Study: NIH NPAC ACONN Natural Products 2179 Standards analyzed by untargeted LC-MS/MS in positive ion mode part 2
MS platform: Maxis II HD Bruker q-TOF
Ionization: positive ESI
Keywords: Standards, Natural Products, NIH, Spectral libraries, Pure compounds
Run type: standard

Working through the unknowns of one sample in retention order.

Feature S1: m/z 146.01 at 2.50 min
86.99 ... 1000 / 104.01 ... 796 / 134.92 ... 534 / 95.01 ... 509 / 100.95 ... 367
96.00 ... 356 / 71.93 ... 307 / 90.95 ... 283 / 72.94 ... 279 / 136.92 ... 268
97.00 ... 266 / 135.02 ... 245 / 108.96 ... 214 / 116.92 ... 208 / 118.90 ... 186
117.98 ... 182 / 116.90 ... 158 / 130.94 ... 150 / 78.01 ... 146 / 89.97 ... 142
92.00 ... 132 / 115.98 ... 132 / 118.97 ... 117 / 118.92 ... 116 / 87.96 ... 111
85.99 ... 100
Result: Reads as inorganic or metal-containing ion. This scan alone may not settle the call.

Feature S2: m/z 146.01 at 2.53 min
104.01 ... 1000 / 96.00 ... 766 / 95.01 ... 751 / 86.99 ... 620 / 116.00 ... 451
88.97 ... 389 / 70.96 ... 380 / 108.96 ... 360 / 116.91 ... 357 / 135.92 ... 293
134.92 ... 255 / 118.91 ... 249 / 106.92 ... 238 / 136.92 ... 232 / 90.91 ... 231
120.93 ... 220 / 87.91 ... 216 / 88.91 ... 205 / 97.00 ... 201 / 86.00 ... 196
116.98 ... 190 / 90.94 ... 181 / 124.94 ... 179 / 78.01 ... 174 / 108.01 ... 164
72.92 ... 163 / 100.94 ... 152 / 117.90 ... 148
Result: Reads as inorganic or metal-containing ion. This scan alone may not settle the call.

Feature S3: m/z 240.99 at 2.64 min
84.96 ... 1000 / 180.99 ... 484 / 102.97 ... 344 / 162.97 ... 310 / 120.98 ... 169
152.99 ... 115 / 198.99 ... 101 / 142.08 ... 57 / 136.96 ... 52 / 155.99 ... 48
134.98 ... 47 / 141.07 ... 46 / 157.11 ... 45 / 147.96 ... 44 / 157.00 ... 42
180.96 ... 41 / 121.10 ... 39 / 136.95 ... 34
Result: Reads as inorganic or metal-containing ion.

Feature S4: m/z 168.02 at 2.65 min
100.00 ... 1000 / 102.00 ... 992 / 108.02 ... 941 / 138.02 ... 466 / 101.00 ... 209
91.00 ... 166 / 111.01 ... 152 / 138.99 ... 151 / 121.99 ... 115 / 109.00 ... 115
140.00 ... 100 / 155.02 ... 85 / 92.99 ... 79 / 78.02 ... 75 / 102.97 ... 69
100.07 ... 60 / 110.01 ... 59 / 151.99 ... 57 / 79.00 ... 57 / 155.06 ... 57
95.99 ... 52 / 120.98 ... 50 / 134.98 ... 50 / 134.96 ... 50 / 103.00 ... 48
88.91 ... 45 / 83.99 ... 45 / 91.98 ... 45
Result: Reads as magnesium adduct ion (MgC5H8N2OS+).

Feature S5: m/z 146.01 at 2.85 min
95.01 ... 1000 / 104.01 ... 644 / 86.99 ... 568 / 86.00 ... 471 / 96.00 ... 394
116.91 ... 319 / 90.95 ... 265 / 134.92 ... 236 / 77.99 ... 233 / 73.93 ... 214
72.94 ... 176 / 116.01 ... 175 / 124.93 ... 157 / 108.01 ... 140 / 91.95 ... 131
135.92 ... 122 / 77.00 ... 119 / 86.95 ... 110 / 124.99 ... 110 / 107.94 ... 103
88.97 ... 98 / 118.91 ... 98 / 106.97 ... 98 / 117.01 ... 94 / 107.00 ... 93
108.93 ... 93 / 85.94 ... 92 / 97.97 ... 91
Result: Reads as inorganic or metal-containing ion. This scan alone may not settle the call.

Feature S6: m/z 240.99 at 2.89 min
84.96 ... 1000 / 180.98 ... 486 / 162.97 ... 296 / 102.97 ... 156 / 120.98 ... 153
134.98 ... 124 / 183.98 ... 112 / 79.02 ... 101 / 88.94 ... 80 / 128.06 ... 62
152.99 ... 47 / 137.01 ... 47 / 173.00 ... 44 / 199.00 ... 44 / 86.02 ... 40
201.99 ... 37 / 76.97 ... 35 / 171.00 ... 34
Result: Reads as inorganic or metal-containing ion.

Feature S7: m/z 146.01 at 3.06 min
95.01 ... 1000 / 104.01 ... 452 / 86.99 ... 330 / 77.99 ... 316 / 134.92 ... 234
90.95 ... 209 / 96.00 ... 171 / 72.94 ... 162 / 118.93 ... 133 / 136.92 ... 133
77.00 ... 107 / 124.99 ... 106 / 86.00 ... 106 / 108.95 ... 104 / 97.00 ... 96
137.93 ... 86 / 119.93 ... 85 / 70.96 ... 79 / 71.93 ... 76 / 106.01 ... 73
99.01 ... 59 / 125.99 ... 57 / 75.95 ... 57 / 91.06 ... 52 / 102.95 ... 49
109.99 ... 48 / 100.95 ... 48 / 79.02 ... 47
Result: Reads as inorganic or metal-containing ion. This scan alone may not settle the call.

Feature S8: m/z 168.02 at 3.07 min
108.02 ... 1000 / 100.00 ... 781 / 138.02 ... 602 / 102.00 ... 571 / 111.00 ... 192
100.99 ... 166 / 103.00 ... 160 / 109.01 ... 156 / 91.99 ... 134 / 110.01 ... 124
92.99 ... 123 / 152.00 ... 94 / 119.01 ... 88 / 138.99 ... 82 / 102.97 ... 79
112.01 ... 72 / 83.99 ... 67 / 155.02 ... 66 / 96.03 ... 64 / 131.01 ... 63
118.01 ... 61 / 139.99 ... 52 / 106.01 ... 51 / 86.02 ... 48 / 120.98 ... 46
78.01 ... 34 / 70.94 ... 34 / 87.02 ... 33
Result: Reads as magnesium adduct ion (MgC5H8N2OS+).

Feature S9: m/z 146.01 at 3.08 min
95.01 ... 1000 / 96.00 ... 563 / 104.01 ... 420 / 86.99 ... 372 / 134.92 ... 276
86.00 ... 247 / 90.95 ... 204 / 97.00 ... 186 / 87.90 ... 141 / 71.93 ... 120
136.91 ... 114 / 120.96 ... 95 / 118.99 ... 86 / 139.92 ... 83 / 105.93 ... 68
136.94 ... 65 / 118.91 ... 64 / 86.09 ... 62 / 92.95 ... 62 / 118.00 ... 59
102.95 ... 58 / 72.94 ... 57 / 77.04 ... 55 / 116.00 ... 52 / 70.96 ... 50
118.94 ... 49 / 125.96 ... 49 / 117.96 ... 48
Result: Reads as inorganic or metal-containing ion. This scan alone may not settle the call.

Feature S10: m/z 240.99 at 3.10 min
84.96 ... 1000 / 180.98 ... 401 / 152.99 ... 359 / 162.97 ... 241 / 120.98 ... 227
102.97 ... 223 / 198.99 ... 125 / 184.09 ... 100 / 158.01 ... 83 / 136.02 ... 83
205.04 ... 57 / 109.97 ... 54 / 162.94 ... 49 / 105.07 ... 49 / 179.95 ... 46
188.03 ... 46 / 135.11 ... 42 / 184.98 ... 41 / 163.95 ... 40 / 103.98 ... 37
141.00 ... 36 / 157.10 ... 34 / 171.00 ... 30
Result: Reads as inorganic or metal-containing ion.

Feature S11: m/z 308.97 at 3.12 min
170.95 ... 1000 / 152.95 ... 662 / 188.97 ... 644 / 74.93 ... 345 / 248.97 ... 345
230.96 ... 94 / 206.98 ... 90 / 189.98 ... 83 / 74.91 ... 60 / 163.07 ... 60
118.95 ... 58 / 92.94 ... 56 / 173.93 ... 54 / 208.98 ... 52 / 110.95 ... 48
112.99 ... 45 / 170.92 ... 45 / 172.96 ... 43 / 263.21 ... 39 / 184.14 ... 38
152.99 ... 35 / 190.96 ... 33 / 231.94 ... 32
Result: Reads as inorganic or metal-containing ion.

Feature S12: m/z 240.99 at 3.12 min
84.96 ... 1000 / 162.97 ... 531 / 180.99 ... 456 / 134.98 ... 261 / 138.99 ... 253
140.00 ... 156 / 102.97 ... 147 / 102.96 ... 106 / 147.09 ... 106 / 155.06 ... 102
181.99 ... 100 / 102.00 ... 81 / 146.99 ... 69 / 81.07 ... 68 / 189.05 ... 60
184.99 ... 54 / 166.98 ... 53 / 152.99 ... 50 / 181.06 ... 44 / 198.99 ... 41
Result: Reads as inorganic or metal-containing ion.

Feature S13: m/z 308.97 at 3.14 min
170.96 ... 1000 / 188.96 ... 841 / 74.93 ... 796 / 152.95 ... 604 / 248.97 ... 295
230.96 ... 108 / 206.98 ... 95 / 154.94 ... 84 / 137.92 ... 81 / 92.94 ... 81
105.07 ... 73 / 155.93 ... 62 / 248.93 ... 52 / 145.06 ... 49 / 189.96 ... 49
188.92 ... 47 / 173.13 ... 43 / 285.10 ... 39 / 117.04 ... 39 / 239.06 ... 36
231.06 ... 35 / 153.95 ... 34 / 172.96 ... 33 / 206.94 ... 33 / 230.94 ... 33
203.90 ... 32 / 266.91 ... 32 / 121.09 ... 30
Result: Reads as inorganic or metal-containing ion.

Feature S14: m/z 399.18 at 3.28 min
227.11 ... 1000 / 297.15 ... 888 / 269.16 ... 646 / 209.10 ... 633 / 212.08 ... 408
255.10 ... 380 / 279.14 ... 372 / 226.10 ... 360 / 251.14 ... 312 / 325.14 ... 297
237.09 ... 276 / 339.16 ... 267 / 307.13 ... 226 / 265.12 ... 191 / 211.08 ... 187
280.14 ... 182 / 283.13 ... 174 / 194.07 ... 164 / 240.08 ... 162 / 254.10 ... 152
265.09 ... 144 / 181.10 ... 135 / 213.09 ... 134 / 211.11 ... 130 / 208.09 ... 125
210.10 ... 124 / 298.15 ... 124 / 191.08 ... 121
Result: Tentatively COC(=O)C1(C)C(=O)C=CC2(C)c3c(O)cc(C(C)C)cc3C(O)C(OC(C)=O)C12 (C23H28O7, [M+H-H2O]+).
Possible structures for C23H28O7 [M+H-H2O]+ (probability): COC(=O)C1(C)C(=O)C=CC2(C)c3c(O)cc(C(C)C)cc3C(O)C(OC(C)=O)C12: 0.56; something else: 0.44

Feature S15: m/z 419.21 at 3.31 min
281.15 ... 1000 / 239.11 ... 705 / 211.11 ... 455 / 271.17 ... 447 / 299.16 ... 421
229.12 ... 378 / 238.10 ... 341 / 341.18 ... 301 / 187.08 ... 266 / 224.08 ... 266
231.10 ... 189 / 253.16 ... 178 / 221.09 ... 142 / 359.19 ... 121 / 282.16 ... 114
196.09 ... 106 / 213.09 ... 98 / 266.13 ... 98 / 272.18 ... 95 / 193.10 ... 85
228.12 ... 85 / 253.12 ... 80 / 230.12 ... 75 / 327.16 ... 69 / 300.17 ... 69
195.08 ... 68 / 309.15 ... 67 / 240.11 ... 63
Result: Likely COC(=O)C1(C)CCC(=O)C2(C)c3c(O)cc(C(C)C)cc3C(O)C(OC(C)=O)C12 or a close isomer (C23H30O7, [M+H]+). Class: Prenol lipids.
Possible structures for C23H30O7 [M+H]+ (probability): COC(=O)C1(C)CCC(=O)C2(C)c3c(O)cc(C(C)C)cc3C(O)C(OC(C)=O)C12: 0.49; something else: 0.51

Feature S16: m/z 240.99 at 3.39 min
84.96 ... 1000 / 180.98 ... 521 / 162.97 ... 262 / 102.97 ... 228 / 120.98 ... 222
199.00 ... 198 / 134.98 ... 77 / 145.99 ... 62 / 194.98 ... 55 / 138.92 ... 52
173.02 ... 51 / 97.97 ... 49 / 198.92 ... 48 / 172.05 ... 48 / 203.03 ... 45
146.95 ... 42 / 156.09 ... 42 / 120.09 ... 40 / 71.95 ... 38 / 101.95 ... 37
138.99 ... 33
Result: Reads as inorganic or metal-containing ion.

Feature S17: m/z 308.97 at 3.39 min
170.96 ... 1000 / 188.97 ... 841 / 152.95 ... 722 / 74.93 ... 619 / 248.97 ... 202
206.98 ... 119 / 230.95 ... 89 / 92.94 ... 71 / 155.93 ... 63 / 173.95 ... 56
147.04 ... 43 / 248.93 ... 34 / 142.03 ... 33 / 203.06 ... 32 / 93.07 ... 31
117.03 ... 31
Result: Reads as inorganic or metal-containing ion.

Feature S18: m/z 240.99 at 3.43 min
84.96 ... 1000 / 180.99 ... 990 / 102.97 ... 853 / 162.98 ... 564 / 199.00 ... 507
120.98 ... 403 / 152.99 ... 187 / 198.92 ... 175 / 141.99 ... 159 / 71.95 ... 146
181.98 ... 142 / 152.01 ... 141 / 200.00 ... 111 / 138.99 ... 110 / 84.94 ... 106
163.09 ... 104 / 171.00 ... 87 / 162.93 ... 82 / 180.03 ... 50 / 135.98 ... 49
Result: Reads as inorganic or metal-containing ion. This scan alone may not settle the call.

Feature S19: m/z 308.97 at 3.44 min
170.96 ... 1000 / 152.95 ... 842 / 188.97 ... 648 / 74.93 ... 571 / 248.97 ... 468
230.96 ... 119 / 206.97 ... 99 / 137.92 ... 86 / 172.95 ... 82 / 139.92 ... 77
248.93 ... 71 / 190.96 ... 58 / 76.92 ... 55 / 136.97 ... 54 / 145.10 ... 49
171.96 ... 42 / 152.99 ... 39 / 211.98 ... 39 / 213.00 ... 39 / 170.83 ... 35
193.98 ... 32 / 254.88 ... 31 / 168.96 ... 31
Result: Reads as inorganic or metal-containing ion.
